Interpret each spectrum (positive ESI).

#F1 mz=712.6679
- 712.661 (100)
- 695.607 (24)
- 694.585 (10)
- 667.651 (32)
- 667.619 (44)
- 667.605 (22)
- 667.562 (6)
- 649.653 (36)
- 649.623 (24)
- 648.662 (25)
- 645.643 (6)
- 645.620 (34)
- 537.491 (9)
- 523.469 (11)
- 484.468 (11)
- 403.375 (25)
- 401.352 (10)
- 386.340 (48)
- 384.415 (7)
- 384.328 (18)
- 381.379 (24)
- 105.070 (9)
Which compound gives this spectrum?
Neutral losses: CH3NO to 667.651, C2H7N to 667.605. It comes off at 706 s.

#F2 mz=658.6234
- 641.594 (100) "C42H77N2O2+"
- 640.581 (5)
- 403.370 (22) "C26H47N2O+"
- 386.342 (51) "C26H44NO+"
- 375.335 (19) "C24H43N2O+"
- 359.316 (3)
- 358.310 (52) "C24H40NO+"
- 105.070 (10) "C8H9+"
What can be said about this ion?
Ion formula probably C42H80N3O2+. It comes off at 707 s.
Candidates for C42H76N2O2 [M+NH4]+, with the chance of each: CCCCCCCCCCCCCCCCCC(=O)NCc1cccc(CNC(=O)CCCCCCCCCCCCCCC)c1 (in silico): 0.20 | not listed: 0.80

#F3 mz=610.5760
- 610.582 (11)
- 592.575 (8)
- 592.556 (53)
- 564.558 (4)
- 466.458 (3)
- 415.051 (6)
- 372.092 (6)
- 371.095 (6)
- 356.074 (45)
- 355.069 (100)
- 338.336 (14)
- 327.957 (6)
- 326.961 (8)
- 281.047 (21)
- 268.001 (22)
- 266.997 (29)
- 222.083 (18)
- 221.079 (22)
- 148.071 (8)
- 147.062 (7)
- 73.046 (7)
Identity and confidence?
Reads as siloxane background ion. It comes off at 709 s.

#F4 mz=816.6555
- 816.650 (8) "C46H90NO10+ (precursor)"
- 798.647 (4)
- 681.613 (5)
- 665.610 (2)
- 655.630 (3)
- 654.597 (100) "C40H80NO5+"
- 636.586 (65)
- 622.637 (6)
- 618.584 (12) "C40H76NO3+"
- 356.352 (5) "C22H46NO2+"
- 298.279 (5)
- 280.267 (10)
- 262.255 (8)
- 195.039 (5)
Annotation?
Tentatively the lipid HexCer 40:1;O4 (C46H89NO10, [M+H]+). It comes off at 710 s.

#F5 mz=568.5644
- 568.564 (28) "C36H74NO3+ (precursor)"
- 550.550 (100) "C36H72NO2+"
- 532.555 (10)
- 298.312 (13) "C19H40NO+"
- 294.315 (7) "C20H40N+"
- 284.284 (8)
- 280.301 (8) "C19H38N+"
- 270.276 (9)
- 81.069 (4) "C6H9+"
Which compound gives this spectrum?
Tentatively the lipid Cer 36:0;O2 (C36H73NO3, [M+H]+). It comes off at 711 s.

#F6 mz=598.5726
- 598.572 (27) "C37H76NO4+ (precursor)"
- 580.570 (20) "C37H74NO3+"
- 580.547 (100)
- 313.276 (5)
- 312.328 (20) "C20H42NO+"
- 280.307 (5)
- 95.089 (5)
- 57.034 (4) "C3H5O+"
Annotation?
C37H76NO4+; most likely C37H75NO4 as [M+H]+. No structure assigned. Likely class: Sphingolipids. A better scan would help confirm this. It comes off at 713 s.

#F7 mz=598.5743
- 580.567 (100) "C37H74NO3+"
- 580.523 (13)
- 563.490 (15)
- 562.561 (14)
- 506.574 (2)
- 397.375 (4)
- 312.319 (19)
- 300.297 (3)
- 298.315 (10)
- 297.239 (5) "C18H33O3+"
- 294.318 (6) "C20H40N+"
- 280.296 (5)
- 255.234 (6) "C16H31O2+"
- 155.109 (2)
- 137.131 (3)
- 83.085 (2)
Identity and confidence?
C37H76NO4+; most likely C37H75NO4 as [M+H]+. No structure assigned. Likely class: Sphingolipids. It comes off at 714 s.

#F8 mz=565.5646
- 565.565 (68) "C36H73N2O2+ (precursor)"
- 327.337 (25) "C20H43N2O+"
- 310.306 (100)
- 309.325 (22) "C20H41N2+"
- 299.306 (29) "C18H39N2O+"
- 282.280 (69) "C18H36NO+"
- 281.298 (29) "C18H37N2+"
What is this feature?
Ion formula C36H73N2O2+; adduct and structure open. Likely class: Fatty Acyls. It comes off at 724 s.

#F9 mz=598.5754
- 598.576 (57) "C37H76NO4+ (precursor)"
- 581.408 (4)
- 580.570 (100) "C37H74NO3+"
- 577.547 (10)
- 562.562 (7)
- 562.540 (9)
- 320.328 (2)
- 314.306 (6) "C19H40NO2+"
- 284.301 (17)
- 284.284 (5)
- 282.275 (4)
- 266.297 (5)
- 266.276 (4)
- 95.085 (2)
- 81.071 (2)
- 60.045 (2)
What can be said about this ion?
C37H76NO4+; most likely C37H75NO4 as [M+H]+. No structure assigned. A better scan would help confirm this. It comes off at 724 s.

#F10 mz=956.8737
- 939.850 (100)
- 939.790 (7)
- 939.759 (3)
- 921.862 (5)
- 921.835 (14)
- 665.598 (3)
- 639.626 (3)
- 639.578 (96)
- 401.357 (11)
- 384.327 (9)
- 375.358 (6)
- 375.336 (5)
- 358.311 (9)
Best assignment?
Neutral losses: NH3 to 939.850, H2O + NH3 to 921.835. It comes off at 725 s.

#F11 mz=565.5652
- 565.564 (100) "C36H73N2O2+ (precursor)"
- 327.343 (22)
- 327.311 (7)
- 310.310 (92) "C20H40NO+"
- 309.339 (12)
- 309.321 (54)
- 299.302 (34) "C18H39N2O+"
- 282.279 (93) "C18H36NO+"
- 281.294 (40) "C18H37N2+"
Identity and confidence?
Likely N-[2-(hexadecanoylamino)ethyl]octadecanamide, CCCCCCCCCCCCCCCCCC(=O)NCCNC(=O)CCCCCCCCCCCCCCC or a close isomer (C36H72N2O2, [M+H]+). It comes off at 726 s.
Candidates for C36H72N2O2 [M+H]+, with the chance of each: N-[2-(hexadecanoylamino)ethyl]octadecanamide, CCCCCCCCCCCCCCCCCC(=O)NCCNC(=O)CCCCCCCCCCCCCCC: 0.73 | not listed: 0.27

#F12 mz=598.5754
- 598.574 (34) "C37H76NO4+ (precursor)"
- 580.561 (100) "C37H74NO3+"
- 562.534 (10)
- 326.344 (6) "C21H44NO+"
- 322.349 (3)
- 314.311 (2)
- 284.298 (15)
- 268.305 (2)
- 266.290 (11)
- 83.086 (2)
- 81.075 (3)
Which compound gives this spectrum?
C37H76NO4+; most likely C37H75NO4 as [M+H]+. No structure assigned. Likely class: Sphingolipids. A better scan would help confirm this. It comes off at 727 s.

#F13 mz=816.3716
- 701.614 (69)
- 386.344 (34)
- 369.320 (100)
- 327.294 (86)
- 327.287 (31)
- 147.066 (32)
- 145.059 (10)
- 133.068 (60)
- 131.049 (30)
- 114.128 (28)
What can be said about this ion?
Fragments with one fitting formula: 145.059 C5H9N2O3+, 114.128 C7H16N+. It comes off at 728 s.

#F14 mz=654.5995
- 654.598 (100) "C40H80NO5+ (precursor)"
- 636.603 (91)
- 636.571 (75)
- 351.164 (6)
- 280.261 (10) "C18H34NO+"
- 262.251 (33) "C18H32N+"
- 163.075 (46) "C10H11O2+"
- 159.077 (20)
- 145.067 (8)
- 133.070 (27)
- 133.061 (18)
- 131.092 (14)
- 121.066 (3)
- 107.050 (13) "C7H7O+"
- 91.051 (3)
What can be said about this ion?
Ion formula probably C40H80NO5+. A better scan would help confirm this. It comes off at 730 s.

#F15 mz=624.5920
- 624.584 (42)
- 607.573 (5)
- 606.577 (100) "C39H76NO3+"
- 588.568 (6) "C39H74NO2+"
- 352.353 (12)
- 334.343 (12) "C23H44N+"
- 322.349 (2)
- 282.273 (2)
- 272.259 (3)
- 95.085 (2)
Identity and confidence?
Tentatively the lipid Cer 39:1;O3 (C39H77NO4, [M+H]+). It comes off at 734 s.

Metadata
Source given for the study: unidentified soil organisms
Mass spectrometer: TripleTOF 5600
Study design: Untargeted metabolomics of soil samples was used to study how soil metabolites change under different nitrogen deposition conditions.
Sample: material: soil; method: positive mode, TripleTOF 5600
Project: Nitrogen deposition soil samples
